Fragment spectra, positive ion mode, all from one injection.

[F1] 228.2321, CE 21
m=76.896;h=3 m=91.933;h=3 m=146.125;h=3 m=168.175;h=20(C11H22N+ (C3H8O lost)) m=194.130;h=3
m=198.903;h=3 m=228.232;h=100(C14H30NO+ (precursor))
Tentative composition C14H30NO+. Estimated probability 0.77. Elutes at 17.4 min.

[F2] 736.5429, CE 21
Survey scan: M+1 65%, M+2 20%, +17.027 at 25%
m=114.869;h=3 m=198.102;h=3(C12H15NaO+•) m=495.264;h=4 m=551.328;h=13(C39H44NaO+ (C12H27N lost)) m=607.392;h=17(C43H52NaO+ (C8H19N lost))
m=644.839;h=4 m=663.453;h=15(C47H60NaO+ (C4H11N lost)) m=736.542;h=100(C51H71NNaO+ (precursor))
Tentative composition C51H71NNaO+. This scan alone may not settle the call. Estimated probability 0.78. Elutes at 17.3 min.

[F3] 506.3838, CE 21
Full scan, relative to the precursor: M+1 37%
m=116.107;h=100(C6H14NO+) m=166.107;h=81(C6H16NO4+) m=224.106;h=82(C15H14NO+) m=296.684;h=93 m=497.961;h=94
Tentative composition C30H52NO5+. Estimated probability 0.54. Elutes at 17.3 min.
Candidates for C30H48O5 [M+NH4]+, with the chance of each: Asiatic Acid, CC1CCC2(C(=O)O)CCC3(C)C(=CCC4C5(C)CC(O)C(O)C(C)(CO)C5CCC43C)C2C1C (30%); other (70%)

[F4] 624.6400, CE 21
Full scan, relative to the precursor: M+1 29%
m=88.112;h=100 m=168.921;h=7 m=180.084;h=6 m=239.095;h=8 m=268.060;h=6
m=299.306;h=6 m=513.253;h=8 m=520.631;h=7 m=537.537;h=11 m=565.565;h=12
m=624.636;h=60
Ranked ion formulas (unconfirmed): C39H82N3O2+ (score 0.38, explains 55%). Elutes at 17.3 min.

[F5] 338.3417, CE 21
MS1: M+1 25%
m=57.070;h=1(C4H9+) m=64.977;h=1 m=81.070;h=1(C6H9+) m=111.117;h=1(C8H15+) m=207.185;h=1
m=256.263;h=7(C16H34NO+ (C6H10 lost)) m=303.305;h=1(C22H39+ (H2O + NH3 lost)) m=321.315;h=2(C22H41O+ (NH3 lost)) m=338.342;h=100(C22H44NO+ (precursor))
Likely formula C22H43NO ([M+H]+, ion C22H44NO+). Estimated probability 0.73. Elutes at 17.3 min.
Candidates for C22H43NO [M+H]+, with the chance of each: N-cyclohexylhexadecanamide, CCCCCCCCCCCCCCCC(=O)NC1CCCCC1 (11%); other (89%)

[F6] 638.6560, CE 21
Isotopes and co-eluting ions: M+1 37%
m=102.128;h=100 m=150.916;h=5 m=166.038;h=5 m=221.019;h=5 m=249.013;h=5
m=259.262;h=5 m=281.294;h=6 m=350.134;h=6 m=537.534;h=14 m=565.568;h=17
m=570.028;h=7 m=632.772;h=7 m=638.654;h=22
Ranked ion formulas (unconfirmed): C40H84N3O2+ (score 0.46, explains 52%). Elutes at 17.3 min.

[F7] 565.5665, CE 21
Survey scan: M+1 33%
m=60.084;h=2 m=66.923;h=3 m=203.085;h=14 m=242.938;h=3 m=244.795;h=3
m=260.893;h=3 m=281.295;h=11(C18H37N2+) m=282.279;h=22(C18H36NO+) m=299.305;h=19(C18H39N2O+) m=309.326;h=16(C20H41N2+)
m=310.311;h=26(C20H40NO+) m=327.338;h=20(C20H43N2O+) m=547.553;h=4 m=565.566;h=100(C36H73N2O2+ (precursor))
[M+H]+ of C36H72N2O2; probably N-[2-(hexadecanoylamino)ethyl]octadecanamide, CCCCCCCCCCCCCCCCCC(=O)NCCNC(=O)CCCCCCCCCCCCCCC or a near isomer. Estimated probability 0.71. Elutes at 17.3 min.
Candidates for C36H72N2O2 [M+H]+, with the chance of each: N-[2-(hexadecanoylamino)ethyl]octadecanamide, CCCCCCCCCCCCCCCCCC(=O)NCCNC(=O)CCCCCCCCCCCCCCC (71%); other (29%)

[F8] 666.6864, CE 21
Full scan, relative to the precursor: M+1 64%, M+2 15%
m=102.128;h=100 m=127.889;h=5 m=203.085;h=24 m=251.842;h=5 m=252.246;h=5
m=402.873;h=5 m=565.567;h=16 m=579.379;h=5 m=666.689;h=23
Ranked ion formulas (unconfirmed): C42H88N3O2+ (score 0.22, explains 63%). Elutes at 17.4 min.

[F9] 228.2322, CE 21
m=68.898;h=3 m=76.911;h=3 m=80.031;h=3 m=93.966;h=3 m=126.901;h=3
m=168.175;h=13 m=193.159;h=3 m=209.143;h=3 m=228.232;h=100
Tentative composition C14H30NO+. Elutes at 17.3 min.

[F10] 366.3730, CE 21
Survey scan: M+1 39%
m=51.055;h=1 m=74.939;h=1 m=133.155;h=1 m=142.019;h=1 m=143.182;h=1
m=158.156;h=1 m=169.160;h=1 m=284.295;h=9(C18H38NO+ (C6H10 lost)) m=366.373;h=100(C24H48NO+ (precursor))
Tentative composition C24H48NO+. Estimated probability 0.72. Elutes at 17.3 min.
Candidates for C24H47NO [M+H]+, with the chance of each: N-cyclohexyloctadecanamide, CCCCCCCCCCCCCCCCCC(=O)NC1CCCCC1 (13%); other (87%)

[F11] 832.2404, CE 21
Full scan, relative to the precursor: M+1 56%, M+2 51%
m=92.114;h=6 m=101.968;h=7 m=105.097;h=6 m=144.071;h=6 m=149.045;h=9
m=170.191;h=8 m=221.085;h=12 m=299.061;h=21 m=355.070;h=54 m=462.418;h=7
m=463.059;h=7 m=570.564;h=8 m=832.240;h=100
Likely siloxane background ion. This scan alone may not settle the call. Estimated probability 0.93. Elutes at 17.2 min.

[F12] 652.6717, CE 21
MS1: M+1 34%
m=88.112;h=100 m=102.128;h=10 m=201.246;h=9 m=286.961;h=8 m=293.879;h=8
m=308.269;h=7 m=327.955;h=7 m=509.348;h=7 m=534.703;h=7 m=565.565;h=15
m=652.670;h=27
Ranked ion formulas (unconfirmed): C41H86N3O2+ (score 0.42, explains 55%). Elutes at 17.3 min.

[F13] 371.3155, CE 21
m=73.047;h=22 m=75.025;h=12 m=89.060;h=13 m=101.060;h=12(C5H9O2+) m=111.044;h=45(C6H7O2+)
m=125.012;h=13 m=129.054;h=100(C6H9O3+) m=133.086;h=12 m=147.065;h=35(C6H11O4+) m=172.169;h=11
m=259.190;h=22(C14H27O4+ (piece *OC(=O)CCCCC(=O)OCC(CC)CCCC)) m=285.010;h=19 m=355.069;h=17 m=371.315;h=22(C22H43O4+ (precursor))
Likely Di(2-ethylhexyl) adipate, CCCCC(CC)COC(=O)CCCCC(=O)OCC(CC)CCCC (C22H42O4, [M+H]+). Estimated probability 0.87. Elutes at 17.4 min.
Candidates for C22H42O4 [M+H]+, with the chance of each: Di(2-ethylhexyl) adipate, CCCCC(CC)COC(=O)CCCCC(=O)OCC(CC)CCCC (87%); Dioctyl adipate, CCCCCCCCOC(=O)CCCCC(=O)OCCCCCCCC (3%); other (10%)

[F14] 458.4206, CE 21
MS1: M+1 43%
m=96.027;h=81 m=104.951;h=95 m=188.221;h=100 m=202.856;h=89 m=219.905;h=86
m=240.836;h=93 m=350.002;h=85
Tentative composition C27H56NO4+. This scan alone may not settle the call. Much of the strong signal is not assigned to this ion. Elutes at 17.3 min.

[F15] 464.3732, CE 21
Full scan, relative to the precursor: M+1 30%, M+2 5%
m=57.070;h=3 m=74.096;h=100(C4H12N+) m=391.285;h=3 m=464.373;h=9(C28H50NO4+ (precursor))
Tentative composition C28H50NO4+. Estimated probability 0.78. Elutes at 17.4 min.

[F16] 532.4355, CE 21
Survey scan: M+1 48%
m=142.123;h=100(C8H16NO+) m=159.894;h=29 m=383.777;h=30 m=433.371;h=28(C31H47N+•) m=466.056;h=28
m=488.664;h=34
Tentative composition C33H58NO4+. This scan alone may not settle the call. Estimated probability 0.72. Elutes at 17.3 min.

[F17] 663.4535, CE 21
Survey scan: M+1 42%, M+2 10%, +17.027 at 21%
m=439.202;h=5(C26H32O4P+) m=495.265;h=50(C30H40O4P+ (C12H24 lost)) m=496.269;h=2 m=551.328;h=58(C34H48O4P+ (C8H16 lost)) m=552.331;h=3
m=607.390;h=50(C38H56O4P+ (C4H8 lost)) m=608.395;h=3 m=663.453;h=100(C42H64O4P+ (precursor))
[M+H]+ of C42H63O4P; probably Tris(2,4-di-tert-butylphenyl)phosphate, CC(C)(C)c1ccc(OP(=O)(Oc2ccc(C(C)(C)C)cc2C(C)(C)C)Oc2ccc(C(C)(C)C)cc2C(C)(C)C)c(C(C)(C)C)c1 or a near isomer. Estimated probability 0.75. Elutes at 17.4 min.
Candidates for C42H63O4P [M+H]+, with the chance of each: Tris(2,4-di-tert-butylphenyl)phosphate, CC(C)(C)c1ccc(OP(=O)(Oc2ccc(C(C)(C)C)cc2C(C)(C)C)Oc2ccc(C(C)(C)C)cc2C(C)(C)C)c(C(C)(C)C)c1 (40%); tris(3,5-ditert-butylphenyl) phosphate, CC(C)(C)c1cc(OP(=O)(Oc2cc(C(C)(C)C)cc(C(C)(C)C)c2)Oc2cc(C(C)(C)C)cc(C(C)(C)C)c2)cc(C(C)(C)C)c1 (4%); other (56%)

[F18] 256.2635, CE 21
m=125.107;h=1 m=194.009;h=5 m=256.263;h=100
The ion is C16H34NO+. Possibly formed in the source. The spectrum may be mixed. Elutes at 17.4 min.

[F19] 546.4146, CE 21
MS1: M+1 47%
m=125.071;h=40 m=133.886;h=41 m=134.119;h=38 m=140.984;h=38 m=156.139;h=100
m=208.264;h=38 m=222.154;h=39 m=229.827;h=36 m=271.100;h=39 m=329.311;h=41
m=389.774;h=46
Tentative composition C33H56NO5+. This scan alone may not settle the call. Elutes at 17.3 min.

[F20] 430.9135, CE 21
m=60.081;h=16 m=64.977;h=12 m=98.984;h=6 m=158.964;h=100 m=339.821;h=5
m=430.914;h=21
Likely inorganic or metal-containing ion. This scan alone may not settle the call. Estimated probability 0.78. The spectrum may be mixed. Elutes at 17.3 min.

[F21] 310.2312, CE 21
m=50.896;h=1 m=102.137;h=1 m=125.107;h=24(C7H13N2+ (C10H19NS lost)) m=207.186;h=56(C13H23N2+ (C4H9NS lost)) m=310.231;h=100(C17H32N3S+ (precursor))
Tentative composition C17H32N3S+. Estimated probability 0.81. Elutes at 17.3 min.
Candidates for C17H31N3S [M+H]+, with the chance of each: N,N'-dicyclohexylthiomorpholine-4-carboximidamide, C1CCC(N=C(NC2CCCCC2)N2CCSCC2)CC1 (26%); other (74%)

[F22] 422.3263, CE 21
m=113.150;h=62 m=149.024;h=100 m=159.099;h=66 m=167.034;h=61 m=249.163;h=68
Tentative composition C25H44NO4+. Much of the strong signal is not assigned to this ion. Elutes at 17.3 min.

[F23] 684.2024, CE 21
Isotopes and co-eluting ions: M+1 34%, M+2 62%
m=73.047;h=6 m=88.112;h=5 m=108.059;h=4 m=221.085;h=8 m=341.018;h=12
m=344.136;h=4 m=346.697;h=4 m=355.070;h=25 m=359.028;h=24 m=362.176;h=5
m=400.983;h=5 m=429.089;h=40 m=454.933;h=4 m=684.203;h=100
Likely siloxane background ion. Estimated probability 0.95. Elutes at 17.4 min.

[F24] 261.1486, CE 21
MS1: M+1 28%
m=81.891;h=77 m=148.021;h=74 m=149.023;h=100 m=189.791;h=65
Tentative composition C16H21O3+. Elutes at 17.4 min.

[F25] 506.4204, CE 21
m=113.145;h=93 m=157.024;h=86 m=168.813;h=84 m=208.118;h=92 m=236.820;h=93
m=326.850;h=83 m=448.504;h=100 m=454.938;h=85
Tentative composition C31H56NO4+. This scan alone may not settle the call. Much of the strong signal is not assigned to this ion. The spectrum may be mixed. Elutes at 17.3 min.

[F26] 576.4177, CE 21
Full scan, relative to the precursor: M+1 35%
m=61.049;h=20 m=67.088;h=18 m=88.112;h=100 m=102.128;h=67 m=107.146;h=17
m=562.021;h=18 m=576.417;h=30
Ranked ion formulas (unconfirmed): C34H59NO4P+ (score 0.22, explains 52%). Elutes at 17.3 min.

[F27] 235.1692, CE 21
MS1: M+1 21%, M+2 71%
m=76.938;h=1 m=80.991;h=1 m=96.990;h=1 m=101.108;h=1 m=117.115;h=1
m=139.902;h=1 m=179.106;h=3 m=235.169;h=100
Tentative composition C15H23O2+. Elutes at 17.4 min.

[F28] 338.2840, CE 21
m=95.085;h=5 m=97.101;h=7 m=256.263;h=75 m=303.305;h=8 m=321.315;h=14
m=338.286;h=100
No confident match or formula. The spectrum may be mixed. Elutes at 17.4 min.

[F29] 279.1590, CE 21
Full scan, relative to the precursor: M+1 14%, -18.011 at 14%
m=57.070;h=5(C4H9+) m=71.086;h=9(C5H11+) m=149.023;h=100(C8H5O3+ (C8H18O lost)) m=167.034;h=38(C8H7O4+ (C8H16 lost)) m=279.159;h=6(C16H23O4+ (precursor))
[M+H]+ of C16H22O4; best candidate, uncertain: MEHP, CCCCC(CC)COC(=O)c1ccccc1C(=O)O. Estimated probability 0.67. Elutes at 17.4 min.
Candidates for C16H22O4 [M+H]+, with the chance of each: MEHP, CCCCC(CC)COC(=O)c1ccccc1C(=O)O (67%); Octyl hydrogen phthalate, CCCCCCCCOC(=O)c1ccccc1C(=O)O (4%); other (29%)

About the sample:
Sample origin: Homo sapiens; human cytomegalovirus
Acquired on: Thermo Orbitrap Exploris 240
Dose: 100 ug/mL
Method: positive mode, reversed phase C18
Strain: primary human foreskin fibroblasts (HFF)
Time: 72 hours post infection
Material: cultured primary fibroblast cells
Treatment: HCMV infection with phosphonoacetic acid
Data set: Measuring PC lipids in HCMV infected fibroblasts treated with phosphonoacetic acid (PAA).
